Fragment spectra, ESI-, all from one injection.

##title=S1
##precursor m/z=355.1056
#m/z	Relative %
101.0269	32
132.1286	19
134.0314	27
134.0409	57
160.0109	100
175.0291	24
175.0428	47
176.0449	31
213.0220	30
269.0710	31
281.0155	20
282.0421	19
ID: Ion formula probably C16H19O9-. A better scan would help confirm this. Much of the strong signal is not assigned to this ion. Retention time: 0.3 min. Collision energy 20.

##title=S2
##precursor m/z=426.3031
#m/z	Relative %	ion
103.0544	8	C8H7-
103.1188	2
147.0450	49	C9H7O2-
148.0505	6
164.0719	100	C9H10NO2-
165.0736	7
278.2502	4	C18H32NO-
290.2554	3
382.3186	2
426.3049	35	C27H40NO3- precursor
ID: Tentatively the lipid FA 18:2 amide of phenylalanine (C27H41NO3, [M-H]-). Estimated probability 0.56. Retention time: 2.5 min. Collision energy 20.

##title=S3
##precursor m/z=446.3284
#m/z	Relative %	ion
107.0459	11
119.0516	8	C8H7O-
134.0644	10
136.0764	4	C8H10NO-
163.0370	15
167.9009	3
180.0657	100	C9H10NO3-
180.8418	2
181.0707	11
197.8937	3
282.2801	23	C18H36NO-
283.2827	10
294.2787	8	C19H36NO-
322.2764	15	C20H36NO2-
402.3423	21	C26H44NO2-
403.3388	4
ID: Likely N-Stearoyl tyrosine, CCCCCCCCCCCCCCCCCC(=O)NC(Cc1ccc(O)cc1)C(=O)O or a close isomer (C27H45NO4, [M-H]-). Class: Carboxylic acids and derivatives. Estimated probability 0.78. Retention time: 2.6 min. Collision energy 20.
Chance of each structure for C27H45NO4 [M-H]-: N-Stearoyl tyrosine, CCCCCCCCCCCCCCCCCC(=O)NC(Cc1ccc(O)cc1)C(=O)O (78%) | not listed (22%)

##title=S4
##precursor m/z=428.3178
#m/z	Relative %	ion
103.0542	4
104.0567	3
118.0658	3
147.0436	29	C9H7O2-
147.1289	4
164.0724	100	C9H10NO2-
165.0651	3
165.0746	4
280.2646	8	C18H34NO-
383.3021	5
384.3257	5	C26H42NO-
428.3211	46	C27H42NO3- precursor
ID: Tentatively the lipid FA 18:1 amide of phenylalanine (C27H43NO3, [M-H]-). Estimated probability 0.63. Retention time: 2.8 min. Collision energy 20.

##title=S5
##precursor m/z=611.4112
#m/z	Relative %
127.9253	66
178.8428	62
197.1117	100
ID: Ion formula probably C34H60O7P-. Much of the strong signal is not assigned to this ion. Retention time: 3.4 min. Collision energy 20.

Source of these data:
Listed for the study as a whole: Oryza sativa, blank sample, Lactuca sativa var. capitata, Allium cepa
Instrument: Waters Xevo G2 Q-Tof
Run details: growth med: soil (promix and vermiculite); organism: Lagenaria siceraria; tissue: leaf, stem
Project: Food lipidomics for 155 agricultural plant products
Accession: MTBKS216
